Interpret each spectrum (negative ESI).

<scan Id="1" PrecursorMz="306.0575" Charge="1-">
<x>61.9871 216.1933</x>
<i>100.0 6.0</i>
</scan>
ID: Likely inorganic or metal-containing ion. Eluted at 6.7 min.

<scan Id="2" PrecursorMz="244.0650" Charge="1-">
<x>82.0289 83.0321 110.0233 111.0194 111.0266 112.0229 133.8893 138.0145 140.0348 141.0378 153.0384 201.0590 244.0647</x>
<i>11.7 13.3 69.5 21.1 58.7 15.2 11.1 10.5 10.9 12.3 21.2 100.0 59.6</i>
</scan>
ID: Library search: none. No formula scored well. Mass differences fit HNCO to 201.0590, C5H8O4 to 112.0229. Eluted at 6.6 min.

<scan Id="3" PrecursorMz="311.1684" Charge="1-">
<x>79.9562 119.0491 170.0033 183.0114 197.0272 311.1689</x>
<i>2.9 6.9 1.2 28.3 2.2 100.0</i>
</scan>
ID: Ion formula C17H27O3S-; adduct and structure open. A better scan would help confirm this. Eluted at 2.5 min.

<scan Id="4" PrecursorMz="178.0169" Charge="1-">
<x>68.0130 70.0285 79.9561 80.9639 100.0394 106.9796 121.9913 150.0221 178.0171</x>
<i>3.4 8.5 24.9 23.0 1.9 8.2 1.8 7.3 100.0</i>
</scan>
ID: Likely formula C5H9NO4S ([M-H]-, ion C5H8NO4S-). Eluted at 6.6 min.

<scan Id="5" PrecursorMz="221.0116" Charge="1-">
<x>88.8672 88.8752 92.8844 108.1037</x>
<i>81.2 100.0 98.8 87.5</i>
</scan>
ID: Likely inorganic or metal-containing ion. Eluted at 7.4 min.

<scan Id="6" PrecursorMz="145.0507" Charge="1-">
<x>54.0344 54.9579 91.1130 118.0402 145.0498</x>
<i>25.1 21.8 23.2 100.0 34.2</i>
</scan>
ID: Best ion formula, uncertain: C6H9O4-. Much of the strong signal is not assigned to this ion. Eluted at 3.4 min.

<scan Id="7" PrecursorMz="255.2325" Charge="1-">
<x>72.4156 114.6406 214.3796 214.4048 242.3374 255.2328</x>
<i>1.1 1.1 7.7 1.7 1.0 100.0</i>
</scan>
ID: Best ion formula, uncertain: C16H31O2-. A better scan would help confirm this. Eluted at 2.6 min.

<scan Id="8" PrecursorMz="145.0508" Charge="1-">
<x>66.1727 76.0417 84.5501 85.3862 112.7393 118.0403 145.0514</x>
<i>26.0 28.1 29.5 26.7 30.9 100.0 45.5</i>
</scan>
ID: Best ion formula, uncertain: C6H9O4-. A better scan would help confirm this. Much of the strong signal is not assigned to this ion. Eluted at 0.6 min.

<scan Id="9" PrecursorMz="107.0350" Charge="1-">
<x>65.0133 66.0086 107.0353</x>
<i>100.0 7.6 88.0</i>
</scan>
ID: Best ion formula, uncertain: C3H7O4-. Much of the strong signal is not assigned to this ion. Eluted at 0.3 min.

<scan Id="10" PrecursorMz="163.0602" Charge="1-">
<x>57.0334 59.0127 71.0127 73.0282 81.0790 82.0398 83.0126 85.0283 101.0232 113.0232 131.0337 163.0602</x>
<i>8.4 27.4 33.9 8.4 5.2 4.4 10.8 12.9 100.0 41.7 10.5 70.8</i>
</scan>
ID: Ion formula C6H11O5-; adduct and structure open. Eluted at 8.6 min.

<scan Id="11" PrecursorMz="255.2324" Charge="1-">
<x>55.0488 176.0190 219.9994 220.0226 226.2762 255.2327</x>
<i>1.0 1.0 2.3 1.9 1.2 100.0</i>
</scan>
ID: Best ion formula, uncertain: C16H31O2-. Eluted at 0.2 min.

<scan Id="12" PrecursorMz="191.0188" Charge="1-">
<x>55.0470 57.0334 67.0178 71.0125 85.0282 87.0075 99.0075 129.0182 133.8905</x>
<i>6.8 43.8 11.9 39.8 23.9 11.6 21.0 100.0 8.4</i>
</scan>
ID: Ion formula C6H7O7-; adduct and structure open. Eluted at 8.5 min.

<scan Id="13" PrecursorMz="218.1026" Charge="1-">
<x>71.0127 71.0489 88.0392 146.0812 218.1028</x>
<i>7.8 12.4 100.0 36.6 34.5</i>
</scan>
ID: pantothenic acid, CC(C)(CO)C(O)C(=O)NCCC(=O)O; C9H17NO5, [M-H]-. No standard was run. Eluted at 5.9 min.

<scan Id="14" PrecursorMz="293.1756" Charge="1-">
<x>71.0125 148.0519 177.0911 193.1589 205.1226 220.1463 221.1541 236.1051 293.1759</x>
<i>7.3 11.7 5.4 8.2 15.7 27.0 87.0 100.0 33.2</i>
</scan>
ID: Best ion formula, uncertain: C17H25O4-. This spectrum alone may not be enough to confirm it. Eluted at 2.7 min.

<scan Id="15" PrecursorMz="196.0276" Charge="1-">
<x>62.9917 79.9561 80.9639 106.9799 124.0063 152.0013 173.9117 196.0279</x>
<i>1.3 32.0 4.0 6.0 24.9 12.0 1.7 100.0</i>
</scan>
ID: Likely formula C5H11NO5S ([M-H]-, ion C5H10NO5S-). Eluted at 6.5 min.

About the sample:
Species: Mus musculus
MS platform: Thermo Q Exactive HF hybrid Orbitrap
Study design: Neonatal mice were made hyperglycemic with streptozotocin to model phase I retinopathy of prematurity, and retinas at postnatal day 10 were compared with vehicle-injected controls. The study asks how hyperglycemia changes retinal amino acid and metabolite profiles.
Sample metadata: health: normal control; time: postnatal day 10; strain: C57BL/6J; material: Retina; method: HILIC; SeQuant ZIC-pHILIC (150 x 2.1mm, 5um); treatment: vehicle (PBS); extract: 80% methanol
Project: Postnatal hyperglycemia alters amino acid profile in retinas
Accession: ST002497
